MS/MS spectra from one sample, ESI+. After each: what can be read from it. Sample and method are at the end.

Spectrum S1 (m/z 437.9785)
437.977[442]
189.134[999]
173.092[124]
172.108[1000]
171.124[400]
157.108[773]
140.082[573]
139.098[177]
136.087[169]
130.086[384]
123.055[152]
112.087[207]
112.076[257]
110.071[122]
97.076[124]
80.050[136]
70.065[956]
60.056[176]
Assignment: By mass alone: 173.092 C7H13N2O3+, 172.108 C7H14N3O2+, 171.124 C7H15N4O+, 157.108 C6H13N4O+, 140.082 C6H10N3O+, 139.098 C6H11N4+, 136.087 C7H10N3+, 130.086 C6H12NO2+, 123.055 C6H7N2O+, 112.087 C5H10N3+, 112.076 C6H10NO+, 110.071 C5H8N3+, 97.076 C5H9N2+, 80.050 C5H6N+, 70.065 C4H8N+. Commonly read as 70.065 (proline immonium), though other structures fit. Elutes at 3.1 min.

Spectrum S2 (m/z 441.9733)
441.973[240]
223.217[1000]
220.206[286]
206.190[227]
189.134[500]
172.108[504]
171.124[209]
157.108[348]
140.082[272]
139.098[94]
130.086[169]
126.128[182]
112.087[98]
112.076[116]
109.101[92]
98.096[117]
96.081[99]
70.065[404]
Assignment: By mass alone: 172.108 C7H14N3O2+, 171.124 C7H15N4O+, 157.108 C6H13N4O+, 140.082 C6H10N3O+, 139.098 C6H11N4+, 130.086 C6H12NO2+, 126.128 C8H16N+, 112.087 C5H10N3+, 112.076 C6H10NO+, 109.101 C8H13+, 98.096 C6H12N+, 96.081 C6H10N+, 70.065 C4H8N+. Commonly read as 70.065 (proline immonium), though other structures fit. Elutes at 3.1 min.

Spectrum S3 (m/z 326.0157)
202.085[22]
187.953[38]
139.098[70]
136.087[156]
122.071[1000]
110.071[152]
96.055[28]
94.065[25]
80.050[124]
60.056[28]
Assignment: By mass alone: 122.071 C6H8N3+, 110.071 C5H8N3+, 80.050 C5H6N+. Commonly read as 110.071 (histidine immonium), though other structures fit. Elutes at 2.9 min.

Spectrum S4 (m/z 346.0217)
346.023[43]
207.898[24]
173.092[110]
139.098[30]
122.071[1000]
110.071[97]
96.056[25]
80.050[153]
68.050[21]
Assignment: By mass alone: 122.071 C6H8N3+, 110.071 C5H8N3+, 80.050 C5H6N+. Formula candidates: C12H17BrN3O2S+ (score 0.20, explains 77%). Elutes at 3.2 min.

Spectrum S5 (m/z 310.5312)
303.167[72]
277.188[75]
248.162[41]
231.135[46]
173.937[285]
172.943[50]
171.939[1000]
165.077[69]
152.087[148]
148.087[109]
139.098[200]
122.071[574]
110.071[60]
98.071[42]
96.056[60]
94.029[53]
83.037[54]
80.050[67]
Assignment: By mass alone: 110.071 C5H8N3+, 96.056 C4H6N3+, 94.029 C5H4NO+, 80.050 C5H6N+. Elutes at 3.0 min.

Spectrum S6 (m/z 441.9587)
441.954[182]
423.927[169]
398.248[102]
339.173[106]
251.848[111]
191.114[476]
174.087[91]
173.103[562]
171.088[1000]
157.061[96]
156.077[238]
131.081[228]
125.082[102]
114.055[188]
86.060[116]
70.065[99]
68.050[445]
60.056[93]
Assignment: By mass alone: 174.087 C6H12N3O3+, 173.103 C6H13N4O2+, 171.088 C6H11N4O2+, 157.061 C6H9N2O3+, 156.077 C6H10N3O2+, 131.081 C5H11N2O2+, 125.082 C5H9N4+, 114.055 C5H8NO2+, 86.060 C4H8NO+, 70.065 C4H8N+, 68.050 C4H6N+. Elutes at 2.8 min.

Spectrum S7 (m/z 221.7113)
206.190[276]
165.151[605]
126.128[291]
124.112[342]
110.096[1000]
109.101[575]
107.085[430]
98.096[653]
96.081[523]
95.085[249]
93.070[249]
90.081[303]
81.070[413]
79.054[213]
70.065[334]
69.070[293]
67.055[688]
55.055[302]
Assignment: Unassigned. Elutes at 3.1 min.

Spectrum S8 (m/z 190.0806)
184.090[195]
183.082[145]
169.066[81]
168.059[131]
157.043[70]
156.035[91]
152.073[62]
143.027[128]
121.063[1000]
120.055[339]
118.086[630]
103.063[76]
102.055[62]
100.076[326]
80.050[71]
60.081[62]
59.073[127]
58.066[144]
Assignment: By mass alone: 118.086 C5H12NO2+, 102.055 C4H8NO2+, 60.081 C3H10N+. Elutes at 2.9 min.

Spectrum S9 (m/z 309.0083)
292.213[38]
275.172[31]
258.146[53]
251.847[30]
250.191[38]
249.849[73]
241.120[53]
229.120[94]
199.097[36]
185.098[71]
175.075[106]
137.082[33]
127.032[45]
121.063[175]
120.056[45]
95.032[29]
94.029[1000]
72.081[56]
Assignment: By mass alone: 94.029 C5H4NO+, 72.081 C4H10N+. Elutes at 2.8 min.

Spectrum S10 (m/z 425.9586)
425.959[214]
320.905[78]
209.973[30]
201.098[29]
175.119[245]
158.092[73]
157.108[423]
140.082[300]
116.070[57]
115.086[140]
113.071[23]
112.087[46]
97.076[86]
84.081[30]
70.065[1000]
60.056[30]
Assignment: By mass alone: 158.092 C6H12N3O2+, 157.108 C6H13N4O+, 140.082 C6H10N3O+, 116.070 C5H10NO2+, 115.086 C5H11N2O+, 97.076 C5H9N2+, 70.065 C4H8N+. Commonly read as 70.065 (proline immonium), though other structures fit. Elutes at 2.9 min.

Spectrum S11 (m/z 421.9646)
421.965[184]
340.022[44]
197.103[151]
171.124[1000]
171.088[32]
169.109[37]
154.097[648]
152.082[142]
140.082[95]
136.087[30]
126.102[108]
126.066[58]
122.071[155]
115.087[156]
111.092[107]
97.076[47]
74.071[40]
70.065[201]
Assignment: By mass alone: 171.124 C7H15N4O+, 154.097 C7H12N3O+, 152.082 C7H10N3O+, 140.082 C6H10N3O+, 126.102 C6H12N3+, 126.066 C5H8N3O+, 122.071 C6H8N3+, 115.087 C5H11N2O+, 111.092 C6H11N2+, 70.065 C4H8N+. Commonly read as 70.065 (proline immonium), though other structures fit. Elutes at 3.0 min.

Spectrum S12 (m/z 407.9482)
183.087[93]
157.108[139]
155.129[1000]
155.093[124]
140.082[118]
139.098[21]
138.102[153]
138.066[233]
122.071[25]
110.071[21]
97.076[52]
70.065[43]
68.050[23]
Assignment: By mass alone: 157.108 C6H13N4O+, 155.129 C7H15N4+, 155.093 C6H11N4O+, 140.082 C6H10N3O+, 138.102 C7H12N3+, 138.066 C6H8N3O+, 97.076 C5H9N2+. Elutes at 3.2 min.

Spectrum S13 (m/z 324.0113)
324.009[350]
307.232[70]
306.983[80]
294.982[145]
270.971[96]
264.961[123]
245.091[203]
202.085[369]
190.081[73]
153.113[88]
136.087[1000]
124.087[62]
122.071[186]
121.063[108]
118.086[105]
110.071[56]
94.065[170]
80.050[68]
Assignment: By mass alone: 122.071 C6H8N3+, 118.086 C5H12NO2+, 110.071 C5H8N3+, 94.065 C6H8N+, 80.050 C5H6N+. Elutes at 3.1 min.

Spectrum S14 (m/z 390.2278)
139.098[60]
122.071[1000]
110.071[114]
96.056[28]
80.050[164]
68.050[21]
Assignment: By mass alone: 139.098 C6H11N4+, 122.071 C6H8N3+, 110.071 C5H8N3+, 80.050 C5H6N+. Formula candidates: C23H28N5O+ (score 0.10, explains 95%). Elutes at 3.0 min.

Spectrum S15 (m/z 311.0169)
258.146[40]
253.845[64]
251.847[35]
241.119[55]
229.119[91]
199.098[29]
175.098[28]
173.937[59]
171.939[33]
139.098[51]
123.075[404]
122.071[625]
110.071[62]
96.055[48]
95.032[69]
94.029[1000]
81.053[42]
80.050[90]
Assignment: By mass alone: 110.071 C5H8N3+, 94.029 C5H4NO+, 80.050 C5H6N+. Elutes at 2.9 min.

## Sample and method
Source given for the study: environmental samples
Acquired on: Q Exactive
Method: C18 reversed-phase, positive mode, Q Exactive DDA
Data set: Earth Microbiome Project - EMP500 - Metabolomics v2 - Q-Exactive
